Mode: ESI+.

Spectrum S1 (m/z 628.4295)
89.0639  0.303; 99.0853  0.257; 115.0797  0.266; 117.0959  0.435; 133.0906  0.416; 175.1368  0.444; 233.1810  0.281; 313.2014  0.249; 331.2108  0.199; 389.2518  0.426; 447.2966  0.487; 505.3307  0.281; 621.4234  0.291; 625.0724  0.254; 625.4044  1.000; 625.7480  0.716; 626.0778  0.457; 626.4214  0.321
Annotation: Reads as siloxane background ion. A better scan would help confirm this. Observed at 9.0 min.

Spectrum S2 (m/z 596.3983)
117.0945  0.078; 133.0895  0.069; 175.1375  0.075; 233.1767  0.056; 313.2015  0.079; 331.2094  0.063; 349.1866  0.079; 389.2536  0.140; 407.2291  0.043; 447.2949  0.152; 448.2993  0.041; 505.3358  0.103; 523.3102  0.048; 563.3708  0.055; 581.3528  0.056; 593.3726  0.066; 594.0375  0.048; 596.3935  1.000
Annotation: Precursor loses C3H9NO2 to 505.3358. No formula scored well. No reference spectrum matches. Observed at 8.9 min.

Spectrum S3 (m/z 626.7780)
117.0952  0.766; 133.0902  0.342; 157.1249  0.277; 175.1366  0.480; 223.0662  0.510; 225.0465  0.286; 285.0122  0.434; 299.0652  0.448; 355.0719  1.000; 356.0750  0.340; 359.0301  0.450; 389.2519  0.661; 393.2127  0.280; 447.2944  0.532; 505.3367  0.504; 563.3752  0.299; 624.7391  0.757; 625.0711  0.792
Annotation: Reads as siloxane background ion. Observed at 9.0 min.

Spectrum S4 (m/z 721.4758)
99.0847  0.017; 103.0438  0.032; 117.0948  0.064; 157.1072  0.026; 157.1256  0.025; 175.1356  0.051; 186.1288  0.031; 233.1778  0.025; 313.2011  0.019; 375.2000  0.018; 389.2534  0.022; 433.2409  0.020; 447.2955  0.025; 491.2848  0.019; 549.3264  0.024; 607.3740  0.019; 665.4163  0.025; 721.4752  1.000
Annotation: Precursor loses C4H8 to 665.4163. No formula scored well. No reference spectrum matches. Observed at 8.5 min.

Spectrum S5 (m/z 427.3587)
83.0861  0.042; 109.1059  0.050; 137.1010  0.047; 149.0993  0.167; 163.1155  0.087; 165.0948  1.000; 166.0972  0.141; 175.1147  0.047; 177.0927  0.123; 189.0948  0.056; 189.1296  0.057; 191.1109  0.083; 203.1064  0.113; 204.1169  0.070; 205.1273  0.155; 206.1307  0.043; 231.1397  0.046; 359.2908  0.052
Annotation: Best ion formula, uncertain: C29H47O2+. A better scan would help confirm this. Some main peaks are unassigned, so the spectrum may be mixed. Observed at 8.3 min.

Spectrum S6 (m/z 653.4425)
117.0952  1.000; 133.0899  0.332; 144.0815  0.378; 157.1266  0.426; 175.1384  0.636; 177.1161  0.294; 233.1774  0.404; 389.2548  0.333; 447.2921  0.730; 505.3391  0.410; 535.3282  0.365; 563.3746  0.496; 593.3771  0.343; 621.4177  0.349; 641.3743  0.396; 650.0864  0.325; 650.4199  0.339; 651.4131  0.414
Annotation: Precursor loses CH4O to 621.4177. No formula scored well. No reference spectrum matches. Observed at 8.8 min.

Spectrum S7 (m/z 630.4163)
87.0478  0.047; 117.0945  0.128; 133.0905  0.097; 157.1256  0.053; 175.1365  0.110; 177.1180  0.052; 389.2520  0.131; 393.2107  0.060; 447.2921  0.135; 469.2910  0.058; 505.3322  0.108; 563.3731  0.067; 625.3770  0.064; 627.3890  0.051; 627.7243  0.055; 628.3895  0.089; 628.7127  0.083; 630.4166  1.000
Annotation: Reads as siloxane background ion. A better scan would help confirm this. Observed at 9.0 min.

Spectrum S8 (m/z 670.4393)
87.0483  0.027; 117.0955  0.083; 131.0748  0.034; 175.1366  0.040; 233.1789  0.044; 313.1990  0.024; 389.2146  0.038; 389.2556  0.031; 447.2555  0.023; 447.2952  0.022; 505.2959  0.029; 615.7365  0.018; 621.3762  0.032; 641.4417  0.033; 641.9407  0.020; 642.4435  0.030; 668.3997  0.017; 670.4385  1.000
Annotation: Precursor loses CO to 642.4435. No formula scored well. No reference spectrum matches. Observed at 8.4 min.

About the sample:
Organism: Mus musculus
Mass spectrometer: impact
Study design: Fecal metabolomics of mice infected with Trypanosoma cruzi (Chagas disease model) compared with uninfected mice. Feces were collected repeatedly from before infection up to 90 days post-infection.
This injection: method: LC-MS C18 positive ESI, maXis Impact; material: feces; extract: 50% methanol; health: healthy; infection phase: post; treatment: uninfected control; latitude and longitude as deposited: 32.84 N, 117.26 W; time: day 21 post-infection
